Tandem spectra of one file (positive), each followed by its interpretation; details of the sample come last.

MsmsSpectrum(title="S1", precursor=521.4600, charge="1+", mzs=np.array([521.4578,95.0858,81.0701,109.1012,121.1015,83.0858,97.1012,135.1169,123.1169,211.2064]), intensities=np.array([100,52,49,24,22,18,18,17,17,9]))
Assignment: Fragments with one fitting formula: 109.1012 C8H13+, 95.0858 C7H11+, 81.0701 C6H9+. Formula: undetermined. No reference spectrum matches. tR 6.5 min.

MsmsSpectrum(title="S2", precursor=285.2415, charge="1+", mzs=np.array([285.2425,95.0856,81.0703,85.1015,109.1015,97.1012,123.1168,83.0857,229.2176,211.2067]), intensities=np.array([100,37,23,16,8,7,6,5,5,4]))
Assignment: A weak lead: MG 14:0, C17H34O4, [M+H-H2O]+. (p = 0.67). tR 6.5 min.

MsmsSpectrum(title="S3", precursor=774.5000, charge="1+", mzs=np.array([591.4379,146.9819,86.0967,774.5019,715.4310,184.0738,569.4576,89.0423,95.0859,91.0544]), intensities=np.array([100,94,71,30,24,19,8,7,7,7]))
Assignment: Fragments with one fitting formula: 95.0859 C7H11+, 91.0544 C7H7+, 86.0967 C5H12N+. Formula: undetermined. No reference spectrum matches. tR 6.7 min.

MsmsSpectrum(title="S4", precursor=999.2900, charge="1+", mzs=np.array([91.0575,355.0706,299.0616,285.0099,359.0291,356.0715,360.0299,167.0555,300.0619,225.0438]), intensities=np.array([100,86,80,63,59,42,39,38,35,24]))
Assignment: Likely siloxane background ion. (p = 0.95). tR 7.7 min.

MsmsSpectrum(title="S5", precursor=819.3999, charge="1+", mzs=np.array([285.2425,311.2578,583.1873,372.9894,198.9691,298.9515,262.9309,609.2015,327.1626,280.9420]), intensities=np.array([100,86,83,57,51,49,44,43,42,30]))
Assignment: Formula: undetermined. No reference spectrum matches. tR 8.1 min.

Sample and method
MS platform: Q-Exactive
Run details: run type: blank
Study: Pseudonitzschia Metabolomes
MassIVE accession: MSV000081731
